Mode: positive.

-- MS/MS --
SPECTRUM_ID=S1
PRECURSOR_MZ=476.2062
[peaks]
103.0557;52
123.0428;120 C7H7O2+
131.0479;331 C9H7O+
149.0598;490 C9H9O2+
162.0908;446 C10H12NO+
174.0897;121
176.1055;140 C11H14NO+
206.1201;67
283.1002;51
476.2067;999 precursor
ID: Ion formula probably C28H30NO6+. (p = 0.70). It comes off at 4.6 min.

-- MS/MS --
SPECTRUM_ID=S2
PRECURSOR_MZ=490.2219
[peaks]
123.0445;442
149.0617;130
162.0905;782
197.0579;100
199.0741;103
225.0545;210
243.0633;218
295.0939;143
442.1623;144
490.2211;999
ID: Fragments with one fitting formula: 123.0445 C7H7O2+. Candidate ion formulas, none certain: C21H36N3O8S+, score 0.12. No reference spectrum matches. It comes off at 4.6 min.

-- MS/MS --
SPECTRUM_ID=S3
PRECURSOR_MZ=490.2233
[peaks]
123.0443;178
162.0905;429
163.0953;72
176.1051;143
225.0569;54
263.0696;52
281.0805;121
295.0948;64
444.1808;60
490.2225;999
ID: Losses from the precursor: C2H6O to 444.1808. Fragments with one fitting formula: 123.0443 C7H7O2+. Formula: undetermined. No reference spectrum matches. It comes off at 4.6 min.

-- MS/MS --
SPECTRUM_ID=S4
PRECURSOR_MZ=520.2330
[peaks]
153.0534;138 C8H9O3+
162.0900;588 C10H12NO+
187.0376;115 C11H7O3+
320.1274;199 C20H18NO3+
428.1530;163
429.1569;141 C26H23NO5+•
442.1699;133
474.1902;559 C28H28NO6+ loss of C2H6O
475.1962;212
520.2322;999 precursor
ID: Ion formula probably C30H34NO7+. (p = 0.58). It comes off at 4.7 min.
Chance of each structure for C30H33NO7 [M+H]+: 34% CCOC(=O)C1=C(C)NC2=C(C(=O)C(C(=O)OCC)C(c3ccccc3OC)C2)C1c1ccccc1OC | 3% CCOC(=O)C1=C(C)NC2=C(C(=O)C(C(=O)OCC)C(c3ccccc3OC)C2)C1c1cccc(OC)c1 | 63% something else

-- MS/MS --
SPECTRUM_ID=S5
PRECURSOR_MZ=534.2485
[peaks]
139.0380;55 C7H7O3+
320.1282;204 C20H18NO3+
321.1328;69
428.1516;123
429.1568;127 C26H23NO5+•
442.1643;65
488.2064;999 C29H30NO6+ loss of C2H6O
489.2105;338
490.2133;58
534.2496;104 precursor
ID: Likely formula C31H35NO7 ([M+H]+, ion C31H36NO7+). (p = 0.81). It comes off at 4.8 min.

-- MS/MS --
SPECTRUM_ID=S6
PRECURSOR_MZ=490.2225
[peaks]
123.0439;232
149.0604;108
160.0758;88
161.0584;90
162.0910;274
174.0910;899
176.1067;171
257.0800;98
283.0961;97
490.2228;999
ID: Fragments with one fitting formula: 123.0439 C7H7O2+. Formula: undetermined. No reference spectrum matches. It comes off at 4.8 min.

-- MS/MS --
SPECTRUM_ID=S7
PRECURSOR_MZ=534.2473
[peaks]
123.0472;73
131.0469;76
294.1125;75 C18H16NO3+
320.1306;192
321.1301;115
428.1494;91
429.1544;159 C26H23NO5+•
488.2066;999 C29H30NO6+ loss of C2H6O
489.2139;223 C29H31NO6+•
534.2482;118 precursor
ID: Likely formula C31H35NO7 ([M+H]+, ion C31H36NO7+). (p = 0.79). It comes off at 4.8 min.

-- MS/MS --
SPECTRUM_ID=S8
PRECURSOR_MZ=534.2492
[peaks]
320.1286;274 C20H18NO3+
321.1336;98
428.1501;398
429.1567;372 C26H23NO5+•
430.1621;118
442.1652;270
443.1694;90
488.2072;999 C29H30NO6+ loss of C2H6O
489.2105;352
534.2498;382 precursor
ID: Likely formula C31H35NO7 ([M+H]+, ion C31H36NO7+). (p = 0.81). It comes off at 4.9 min.

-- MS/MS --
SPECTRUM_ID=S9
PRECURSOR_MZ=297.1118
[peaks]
115.0539;102 C9H7+
123.0435;613 C7H7O2+
131.0482;190 C9H7O+
143.0484;271 C10H7O+
149.0582;101
161.0589;999 C10H9O2+
162.0624;81
187.0753;62 C12H11O2+
225.1021;57
254.1064;72
ID: Likely formula C18H16O4 ([M+H]+, ion C18H17O4+). (p = 0.79). It comes off at 5.1 min.
Chance of each structure for C18H16O4 [M+H]+: 23% 5,6,6a,7-tetrahydrobenzo[a]anthracene-3,4,9,10-tetrol, Oc1cc2c(cc1O)CC1CCc3c(ccc(O)c3O)C1=C2 | 15% Oc1ccc(C=CC=CC=Cc2ccc(O)c(O)c2)cc1O | 62% something else

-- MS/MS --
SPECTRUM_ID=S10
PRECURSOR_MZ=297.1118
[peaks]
117.0699;131 C9H9+
123.0436;999 C7H7O2+
145.0648;233 C10H9O+
149.0598;120 C9H9O2+
161.0593;299 C10H9O2+
163.0745;234 C10H11O2+
231.0785;103 C17H11O+ loss of CH6O3
242.0579;121 C14H10O4+•
255.0653;655 C15H11O4+ loss of C3H6
256.0704;184
ID: Likely formula C18H16O4 ([M+H]+, ion C18H17O4+). (p = 0.79). It comes off at 5.2 min.

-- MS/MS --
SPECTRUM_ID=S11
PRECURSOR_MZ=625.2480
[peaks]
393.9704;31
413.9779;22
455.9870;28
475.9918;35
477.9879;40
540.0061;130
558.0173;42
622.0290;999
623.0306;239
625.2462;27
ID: Ion formula probably C30H41O14+. Some main peaks are unassigned, so the spectrum may be mixed. It comes off at 5.4 min.

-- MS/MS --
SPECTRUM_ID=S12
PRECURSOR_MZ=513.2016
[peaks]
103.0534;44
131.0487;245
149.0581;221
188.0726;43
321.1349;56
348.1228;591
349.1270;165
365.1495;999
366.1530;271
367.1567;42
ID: Candidate ion formulas, none certain: C22H33N4O8S+, score 0.40. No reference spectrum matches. It comes off at 5.5 min.

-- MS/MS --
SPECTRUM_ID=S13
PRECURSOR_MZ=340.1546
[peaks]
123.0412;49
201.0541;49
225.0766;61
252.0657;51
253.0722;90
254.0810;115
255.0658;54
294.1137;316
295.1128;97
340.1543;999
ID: Likely formula C20H21NO4 ([M+H]+, ion C20H22NO4+). It comes off at 5.6 min.

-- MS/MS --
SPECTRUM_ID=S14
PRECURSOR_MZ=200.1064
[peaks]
80.0506;35
106.0645;147 C7H8N+ loss of C6H6O
107.0727;151 C7H9N+•
108.0428;142
109.0516;999 C6H7NO+•
110.0535;88
176.9794;49
185.0821;74
194.9924;34
200.1071;247 precursor
ID: Tentatively 3-(4-methylanilino)phenol, Cc1ccc(Nc2cccc(O)c2)cc1 or a related isomer (C13H13NO, [M+H]+). (p = 0.51). It comes off at 5.6 min.

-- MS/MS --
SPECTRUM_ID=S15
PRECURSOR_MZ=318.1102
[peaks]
221.0810;83
235.0548;32
248.0661;159 C14H11NNaO2+ loss of C4H6O
249.0740;85
260.0668;46 C15H11NNaO2+ loss of C3H6O
276.0636;158 C15H11NNaO3+ loss of C3H6
277.0714;999 C15H12NNaO3+•
278.0729;197
318.1077;220 precursor
ID: Likely formula C18H17NO3 ([M+Na]+, ion C18H17NNaO3+). Another ion of the same compound would help confirm this. (p = 0.89). It comes off at 5.7 min.

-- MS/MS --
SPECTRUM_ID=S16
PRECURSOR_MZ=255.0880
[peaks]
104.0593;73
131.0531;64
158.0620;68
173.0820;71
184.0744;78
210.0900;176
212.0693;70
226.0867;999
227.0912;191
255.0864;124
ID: Likely calcium adduct ion: CaC9H17N3O3+. (p = 0.66). It comes off at 5.7 min.

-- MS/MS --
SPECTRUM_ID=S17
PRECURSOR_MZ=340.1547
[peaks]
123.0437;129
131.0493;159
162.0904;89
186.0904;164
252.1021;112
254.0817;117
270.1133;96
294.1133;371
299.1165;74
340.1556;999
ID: Losses from the precursor: C2H6O to 294.1133. Fragments with one fitting formula: 123.0437 C7H7O2+. Formula: undetermined. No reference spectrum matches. It comes off at 5.8 min.

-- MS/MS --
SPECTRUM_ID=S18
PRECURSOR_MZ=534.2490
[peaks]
123.0449;145
131.0482;432 C9H7O+
149.0580;322
167.0710;129
334.1432;235 C21H20NO3+
340.1534;567 C20H22NO4+
341.1580;140
365.1643;282
488.2067;999 C29H30NO6+ loss of C2H6O
489.2108;343
ID: Ion formula probably C31H36NO7+. (p = 0.53). It comes off at 5.9 min.

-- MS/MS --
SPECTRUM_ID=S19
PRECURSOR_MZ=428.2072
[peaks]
131.0481;151 C9H7O+
146.0594;158 C9H8NO+
149.0583;156 C9H9O2+
188.1055;357 C12H14NO+
216.1018;999 C13H14NO2+
234.1124;577 C13H16NO3+
259.1196;291 C15H17NO3+•
341.1269;139
382.1652;797 C22H24NO5+ loss of C2H6O
383.1681;167
ID: Likely formula C24H29NO6 ([M+H]+, ion C24H30NO6+). (p = 0.79). It comes off at 6.0 min.

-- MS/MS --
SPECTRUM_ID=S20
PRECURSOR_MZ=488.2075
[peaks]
161.0595;80 C10H9O2+
224.1064;126 C15H14NO+
237.0907;81 C16H13O2+
255.0884;131 C15H13NO3+•
330.1125;373 C21H16NO3+
331.1161;98
344.1294;141
345.1360;999 C22H19NO3+•
346.1390;306
401.1259;212 C24H19NO5+•
ID: Ion formula probably C29H30NO6+. (p = 0.63). It comes off at 6.1 min.

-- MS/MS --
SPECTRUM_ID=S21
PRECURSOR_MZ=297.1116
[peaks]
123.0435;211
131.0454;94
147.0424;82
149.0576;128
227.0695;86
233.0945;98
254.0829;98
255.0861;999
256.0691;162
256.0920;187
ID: Ion formula probably C18H17O4+. This spectrum alone may not be enough to confirm it. Some main peaks are unassigned, so the spectrum may be mixed. It comes off at 6.2 min.

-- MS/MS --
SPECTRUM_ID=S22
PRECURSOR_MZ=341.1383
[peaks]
103.0527;164
123.0434;620 C7H7O2+
131.0489;430 C9H7O+
135.0439;135 C8H7O2+
137.0579;137
147.0417;156
149.0574;180
242.0570;166 C14H10O4+•
255.0649;999 C15H11O4+ loss of C5H10O
269.0796;136 C16H13O4+ loss of C4H8O
ID: Ion formula probably C20H21O5+. (p = 0.82). It comes off at 6.3 min.

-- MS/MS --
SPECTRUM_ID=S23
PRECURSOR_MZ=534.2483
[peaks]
123.0437;175 C7H7O2+
192.1012;180 C11H14NO2+
306.1133;221
320.1287;202 C20H18NO3+
365.1601;123 C19H25O7+
366.1709;123
429.1577;260 C26H23NO5+•
488.2064;999 C29H30NO6+ loss of C2H6O
489.2101;371
534.2501;356 precursor
ID: Ion formula probably C31H36NO7+. (p = 0.70). It comes off at 6.5 min.

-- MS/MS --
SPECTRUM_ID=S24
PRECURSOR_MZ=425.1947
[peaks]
133.0503;28
149.0615;30
171.0417;152 C9H8NaO2+
186.0643;254 C10H11NaO2+•
187.0684;51
217.0819;61 C11H14NaO3+
425.1946;999 precursor
ID: Likely formula C23H30O6 ([M+Na]+, ion C23H30NaO6+). Likely class: Benzene and substituted derivatives. (p = 0.82). It comes off at 6.5 min.
Chance of each structure for C23H30O6 [M+Na]+: 13% CC=Cc1ccc(OC(C)C(OC)c2cc(OC)c(OC)c(OC)c2)c(OC)c1 (in silico) | 8% C=CCc1cc(OC)c(OC(C)Cc2cc(OC)c(OC)c(OC)c2)c(OC)c1 | 79% something else

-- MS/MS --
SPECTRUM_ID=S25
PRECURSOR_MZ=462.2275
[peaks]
121.0643;687 C8H9O+
131.0499;189
162.0909;288 C10H12NO+
186.0913;288 C12H12NO+
227.0929;249 C14H13NO2+•
296.1283;313 C18H18NO3+
375.1464;651 C23H21NO4+•
376.1525;294
416.1867;999
417.1933;299 C26H27NO4+•
ID: Likely formula C28H31NO5 ([M+H]+, ion C28H32NO5+). (p = 0.83). It comes off at 6.8 min.

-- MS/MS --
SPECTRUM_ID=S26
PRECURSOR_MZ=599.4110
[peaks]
81.0696;99 C6H9+
95.0871;35
137.1319;999 C10H17+
138.1356;52
147.0435;93 C9H7O2+
165.0536;164 C9H9O3+
221.1548;75
301.1412;456 C18H21O4+
302.1443;45
599.4081;42 precursor
ID: Ion formula probably C40H55O4+. A better scan would help confirm this. (p = 0.75). It comes off at 7.4 min.

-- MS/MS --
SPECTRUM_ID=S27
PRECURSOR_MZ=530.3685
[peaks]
161.0984;27
163.0726;53
191.1062;999 C12H15O2+
192.1094;132
ID: Ion formula probably C28H52NO8+. (p = 0.59). It comes off at 8.4 min.

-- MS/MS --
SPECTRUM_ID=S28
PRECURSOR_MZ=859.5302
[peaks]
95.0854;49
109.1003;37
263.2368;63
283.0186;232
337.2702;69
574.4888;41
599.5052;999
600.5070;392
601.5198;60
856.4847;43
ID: The ion is C45H80O13P+. It comes off at 8.6 min.

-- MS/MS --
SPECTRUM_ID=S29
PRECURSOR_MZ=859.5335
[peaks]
123.1170;39
263.2378;135
283.0202;199 C8H12O9P+
337.2739;54 C21H37O3+
599.5046;999 C39H67O4+
600.5063;487
601.5093;64
602.5220;40
856.5095;46
857.4938;39
ID: Tentatively the lipid PI 36:4 (C45H79O13P, [M+H]+). (p = 0.60). It comes off at 8.7 min.

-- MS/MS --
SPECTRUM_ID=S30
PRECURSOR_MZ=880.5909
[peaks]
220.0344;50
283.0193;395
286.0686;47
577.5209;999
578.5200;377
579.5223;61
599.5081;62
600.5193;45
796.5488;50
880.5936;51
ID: The ion is C45H87NO13P+. It comes off at 9.1 min.

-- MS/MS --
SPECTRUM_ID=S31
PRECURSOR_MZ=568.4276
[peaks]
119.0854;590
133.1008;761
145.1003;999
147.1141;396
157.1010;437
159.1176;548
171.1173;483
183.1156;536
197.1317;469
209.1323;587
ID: Fragments with one fitting formula: 157.1010 C12H13+, 145.1003 C11H13+, 133.1008 C10H13+, 119.0854 C9H11+. Formula: undetermined. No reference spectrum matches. It comes off at 9.7 min.

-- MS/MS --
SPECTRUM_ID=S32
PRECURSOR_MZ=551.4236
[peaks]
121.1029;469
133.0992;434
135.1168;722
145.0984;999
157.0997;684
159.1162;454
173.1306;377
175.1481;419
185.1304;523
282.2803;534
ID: Ion formula probably C40H55O+. It comes off at 9.9 min.

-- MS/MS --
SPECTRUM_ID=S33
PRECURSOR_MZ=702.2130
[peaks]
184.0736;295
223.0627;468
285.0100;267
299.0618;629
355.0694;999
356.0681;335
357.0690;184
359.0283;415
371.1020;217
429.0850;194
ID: Reads as siloxane background ion. (p = 0.95). It comes off at 10.0 min.

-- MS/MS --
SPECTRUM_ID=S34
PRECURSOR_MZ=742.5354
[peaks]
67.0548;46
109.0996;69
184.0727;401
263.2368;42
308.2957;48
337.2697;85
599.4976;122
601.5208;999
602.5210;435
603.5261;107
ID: The ion is C41H77NO8P+. A better scan would help confirm this. It comes off at 10.3 min.

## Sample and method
Source given for the study: food metagenome
MS platform: maXis
Preparation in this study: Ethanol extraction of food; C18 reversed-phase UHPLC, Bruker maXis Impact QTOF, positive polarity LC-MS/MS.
This injection: method: C18 RP-UHPLC, positive mode, maXis Impact; extract: ethanol; material: Betel_nut_leaf
Project: GFOP - Food - Plate23 candy complex
Keywords: Global FoodOmics, GFOP, food, candy, complex foods, metabolome
Accession: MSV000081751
